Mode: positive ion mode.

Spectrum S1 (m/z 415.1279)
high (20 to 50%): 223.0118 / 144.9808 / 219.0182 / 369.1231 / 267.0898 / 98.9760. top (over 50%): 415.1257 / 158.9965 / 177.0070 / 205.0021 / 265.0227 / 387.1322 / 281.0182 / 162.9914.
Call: Reads as metal adduct ion. It comes off at 239 s.

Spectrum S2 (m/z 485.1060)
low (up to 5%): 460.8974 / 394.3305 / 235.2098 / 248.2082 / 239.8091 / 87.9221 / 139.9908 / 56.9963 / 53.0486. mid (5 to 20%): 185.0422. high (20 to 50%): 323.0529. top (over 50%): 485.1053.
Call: Tentatively Tectoridin, COc1c(OC2OC(CO)C(O)C(O)C2O)cc2occ(-c3ccc(O)cc3)c(=O)c2c1O or a related isomer (C22H22O11, [M+Na]+). It comes off at 280 s.
Peak formulas, by exact mass: 56.9963 C2HO2+; 185.0422 C6H10NaO5+; 323.0529 C16H12NaO6+; 485.1053 precursor
Candidates for C22H22O11 [M+Na]+, with the chance of each: 0.49 Tectoridin, COc1c(OC2OC(CO)C(O)C(O)C2O)cc2occ(-c3ccc(O)cc3)c(=O)c2c1O; 0.51 other

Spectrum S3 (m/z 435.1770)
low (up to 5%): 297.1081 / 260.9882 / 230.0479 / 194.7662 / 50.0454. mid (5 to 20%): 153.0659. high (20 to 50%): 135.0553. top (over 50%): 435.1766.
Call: Ion formula probably C21H27N2O8+. This ion alone may not settle the call. It comes off at 116 s.
Peak formulas, by exact mass: 135.0553 C7H7N2O+; 153.0659 C7H9N2O2+; 297.1081 C13H17N2O6+; 435.1766 precursor

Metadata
Study organism: Viridiplantae
MS platform: Orbitrap Fusion
Material: leaf
Setting: botanical garden, adult live plants
Study: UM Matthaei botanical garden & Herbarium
Keywords: Plant peptides
